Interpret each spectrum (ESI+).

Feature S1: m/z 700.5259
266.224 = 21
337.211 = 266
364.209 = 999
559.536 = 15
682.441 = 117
Tentative composition C39H75NO7P+. This scan alone may not settle the call. RT = 20.4 min

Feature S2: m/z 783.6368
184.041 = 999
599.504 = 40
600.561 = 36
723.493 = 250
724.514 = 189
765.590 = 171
Composition C45H88N2O6P+; not identified further. This scan alone may not settle the call. RT = 20.7 min

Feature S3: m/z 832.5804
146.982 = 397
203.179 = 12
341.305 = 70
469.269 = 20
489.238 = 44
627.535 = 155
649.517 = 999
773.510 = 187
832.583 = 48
Tentatively the lipid PC 38:4 (C46H84NO8P, [M+Na]+). RT = 20.7 min.
Assigned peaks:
146.982 = C2H5NaO4P+
341.305 = C21H41O3+
489.238 = C25H39NaO6P+
773.510 = C43H75NaO8P+ loss of C3H9N
832.583 = precursor

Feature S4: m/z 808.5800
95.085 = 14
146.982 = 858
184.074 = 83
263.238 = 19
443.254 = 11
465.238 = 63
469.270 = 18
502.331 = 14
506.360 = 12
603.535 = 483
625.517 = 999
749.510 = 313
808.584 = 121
Tentative composition C44H84NNaO8P+. Class: Glycerophospholipids. RT = 20.9 min.
Assigned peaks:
146.982 = C2H5NaO4P+
465.238 = C23H39NaO6P+
603.535 = C39H71O4+
749.510 = C41H75NaO8P+ loss of C3H9N
808.584 = precursor

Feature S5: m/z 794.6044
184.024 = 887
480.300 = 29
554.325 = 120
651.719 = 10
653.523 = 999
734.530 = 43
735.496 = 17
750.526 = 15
Tentative composition C46H85NO7P+. Another ion of the same compound would help confirm this. RT = 21.0 min

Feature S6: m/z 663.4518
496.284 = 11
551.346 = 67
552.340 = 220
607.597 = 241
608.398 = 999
Likely Tris(2,4-di-tert-butylphenyl)phosphate, CC(C)(C)c1ccc(OP(=O)(Oc2ccc(C(C)(C)C)cc2C(C)(C)C)Oc2ccc(C(C)(C)C)cc2C(C)(C)C)c(C(C)(C)C)c1 (C42H63O4P, [M+H]+). Class: Organic phosphoric acids and derivatives. This scan alone may not settle the call. RT = 21.0 min.
Assigned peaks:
608.398 = C38H57O4P+•
Candidates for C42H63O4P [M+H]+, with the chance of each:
Tris(2,4-di-tert-butylphenyl)phosphate, CC(C)(C)c1ccc(OP(=O)(Oc2ccc(C(C)(C)C)cc2C(C)(C)C)Oc2ccc(C(C)(C)C)cc2C(C)(C)C)c(C(C)(C)C)c1: 0.78
not listed: 0.22

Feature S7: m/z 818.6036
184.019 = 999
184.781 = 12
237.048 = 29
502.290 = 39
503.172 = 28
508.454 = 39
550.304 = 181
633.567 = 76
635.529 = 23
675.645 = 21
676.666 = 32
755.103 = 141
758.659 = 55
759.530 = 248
Tentative composition C48H85NO7P+. This scan alone may not settle the call. Much of the strong signal is not assigned to this ion. RT = 21.0 min

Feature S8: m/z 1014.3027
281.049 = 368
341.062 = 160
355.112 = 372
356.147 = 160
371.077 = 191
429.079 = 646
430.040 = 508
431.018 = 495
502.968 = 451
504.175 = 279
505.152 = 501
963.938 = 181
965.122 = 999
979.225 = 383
Likely siloxane background ion. This scan alone may not settle the call. RT = 21.4 min

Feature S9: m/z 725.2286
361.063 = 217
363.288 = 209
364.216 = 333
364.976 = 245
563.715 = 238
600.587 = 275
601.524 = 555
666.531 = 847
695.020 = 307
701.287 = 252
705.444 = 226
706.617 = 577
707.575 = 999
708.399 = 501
Tentative composition C33H41O18+. Much of the strong signal is not assigned to this ion. RT = 21.5 min

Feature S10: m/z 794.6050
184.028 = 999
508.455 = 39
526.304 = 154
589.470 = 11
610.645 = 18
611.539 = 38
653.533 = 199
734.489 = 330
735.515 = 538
Tentative composition C46H85NO7P+. RT = 21.6 min.
Assigned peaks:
184.028 = C8H9O3P+•
526.304 = C28H47O7P+•

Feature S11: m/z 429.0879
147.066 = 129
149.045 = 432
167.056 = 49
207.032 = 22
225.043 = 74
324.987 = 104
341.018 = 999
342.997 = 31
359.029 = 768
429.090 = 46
Likely siloxane background ion. RT = 21.6 min

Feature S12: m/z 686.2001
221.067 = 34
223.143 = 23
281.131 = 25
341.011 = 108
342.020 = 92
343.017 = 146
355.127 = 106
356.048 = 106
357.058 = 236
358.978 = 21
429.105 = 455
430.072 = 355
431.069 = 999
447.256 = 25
Likely siloxane background ion. This scan alone may not settle the call. RT = 21.7 min

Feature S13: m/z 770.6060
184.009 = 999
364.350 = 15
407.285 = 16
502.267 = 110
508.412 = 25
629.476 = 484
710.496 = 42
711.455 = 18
Tentative composition C44H85NO7P+. This scan alone may not settle the call. Much of the strong signal is not assigned to this ion. RT = 21.7 min

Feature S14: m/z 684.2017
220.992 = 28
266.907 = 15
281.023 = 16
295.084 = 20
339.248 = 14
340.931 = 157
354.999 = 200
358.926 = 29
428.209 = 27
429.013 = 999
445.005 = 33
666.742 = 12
Likely siloxane background ion. This scan alone may not settle the call. RT = 21.8 min

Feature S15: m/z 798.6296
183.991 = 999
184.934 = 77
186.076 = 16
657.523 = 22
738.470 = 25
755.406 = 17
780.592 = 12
Tentative composition C46H87NO7P+. The selected precursor is its M+2 isotope peak. RT = 21.8 min

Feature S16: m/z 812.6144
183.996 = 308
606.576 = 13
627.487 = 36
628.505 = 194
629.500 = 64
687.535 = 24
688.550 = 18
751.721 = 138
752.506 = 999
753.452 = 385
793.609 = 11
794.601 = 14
Tentative composition C46H87NO8P+. This scan alone may not settle the call. Much of the strong signal is not assigned to this ion. RT = 21.9 min

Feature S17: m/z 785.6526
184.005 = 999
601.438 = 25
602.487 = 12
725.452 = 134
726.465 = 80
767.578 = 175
Tentative composition C45H90N2O6P+. This scan alone may not settle the call. RT = 21.9 min

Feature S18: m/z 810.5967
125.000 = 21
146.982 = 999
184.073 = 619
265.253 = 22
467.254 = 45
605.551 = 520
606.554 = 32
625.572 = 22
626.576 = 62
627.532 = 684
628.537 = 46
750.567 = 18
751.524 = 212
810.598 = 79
Composition C44H86NNaO8P+; not identified further. This scan alone may not settle the call. RT = 21.9 min.
Assigned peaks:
146.982 = C2H5NaO4P+
467.254 = C23H41NaO6P+
605.551 = C39H73O4+
627.532 = C39H72NaO4+
751.524 = C41H77NaO8P+ loss of C3H9N
810.598 = precursor

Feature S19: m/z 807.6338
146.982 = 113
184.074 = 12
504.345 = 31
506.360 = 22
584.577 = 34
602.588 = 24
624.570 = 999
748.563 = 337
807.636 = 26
Tentatively the lipid SM 40:2;O2 (C45H89N2O6P, [M+Na]+). RT = 22.0 min.
Assigned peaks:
146.982 = C2H5NaO4P+
748.563 = C42H80NNaO6P+ loss of C3H9N
807.636 = precursor

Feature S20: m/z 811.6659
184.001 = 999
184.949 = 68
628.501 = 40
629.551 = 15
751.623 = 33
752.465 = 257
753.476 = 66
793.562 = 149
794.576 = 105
Probably SM 42:3;O2, C47H91N2O6P, as [M+H]+. This scan alone may not settle the call. RT = 22.1 min.
Assigned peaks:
184.001 = C3H7NO6P+

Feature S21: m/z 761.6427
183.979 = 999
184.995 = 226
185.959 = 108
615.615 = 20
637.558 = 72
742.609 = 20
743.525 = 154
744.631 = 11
Tentative composition C43H88N2O6P+. The selected precursor is its M+2 isotope peak. RT = 22.2 min

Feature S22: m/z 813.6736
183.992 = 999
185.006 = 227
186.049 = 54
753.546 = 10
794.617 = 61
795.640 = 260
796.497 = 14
Tentatively the lipid SM 42:3;O2 (C47H91N2O6P, [M+H]+). The selected precursor is its M+2 isotope peak. RT = 22.2 min

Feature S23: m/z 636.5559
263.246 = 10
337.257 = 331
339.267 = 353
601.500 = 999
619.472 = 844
Composition C39H74NO5+; not identified further. This scan alone may not settle the call. Much of the strong signal is not assigned to this ion. RT = 22.4 min

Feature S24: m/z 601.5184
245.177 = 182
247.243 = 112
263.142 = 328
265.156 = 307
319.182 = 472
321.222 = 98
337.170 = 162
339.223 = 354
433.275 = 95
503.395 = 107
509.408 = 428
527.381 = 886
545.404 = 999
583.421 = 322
Tentative composition C39H69O4+. This scan alone may not settle the call. Much of the strong signal is not assigned to this ion. RT = 22.4 min

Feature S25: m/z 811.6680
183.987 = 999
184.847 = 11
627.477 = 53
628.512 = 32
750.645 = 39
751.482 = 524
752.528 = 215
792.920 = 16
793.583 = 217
Composition C47H92N2O6P+; not identified further. This scan alone may not settle the call. RT = 22.5 min

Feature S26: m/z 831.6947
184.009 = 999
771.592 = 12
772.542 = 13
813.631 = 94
Tentative composition C47H96N2O7P+. This scan alone may not settle the call. RT = 22.5 min

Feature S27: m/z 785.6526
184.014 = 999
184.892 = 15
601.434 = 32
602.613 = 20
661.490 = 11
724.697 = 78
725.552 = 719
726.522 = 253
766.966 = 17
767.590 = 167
Tentative composition C45H90N2O6P+. This scan alone may not settle the call. Much of the strong signal is not assigned to this ion. RT = 22.5 min

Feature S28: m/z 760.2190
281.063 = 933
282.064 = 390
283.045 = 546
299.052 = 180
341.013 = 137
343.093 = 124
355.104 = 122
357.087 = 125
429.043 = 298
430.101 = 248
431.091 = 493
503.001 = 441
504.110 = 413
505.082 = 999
Likely siloxane background ion. This scan alone may not settle the call. RT = 22.6 min

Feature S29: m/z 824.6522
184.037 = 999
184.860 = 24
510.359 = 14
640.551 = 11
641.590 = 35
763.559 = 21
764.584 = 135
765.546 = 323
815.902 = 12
Likely formula C48H90NO7P ([M+H]+, ion C48H91NO7P+). Class: Glycerophospholipids. This scan alone may not settle the call. RT = 22.6 min.
Assigned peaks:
184.037 = C4H11NO5P+

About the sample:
Organism or sample type: Homo sapiens
MS platform: LTQ Velos ETD
Study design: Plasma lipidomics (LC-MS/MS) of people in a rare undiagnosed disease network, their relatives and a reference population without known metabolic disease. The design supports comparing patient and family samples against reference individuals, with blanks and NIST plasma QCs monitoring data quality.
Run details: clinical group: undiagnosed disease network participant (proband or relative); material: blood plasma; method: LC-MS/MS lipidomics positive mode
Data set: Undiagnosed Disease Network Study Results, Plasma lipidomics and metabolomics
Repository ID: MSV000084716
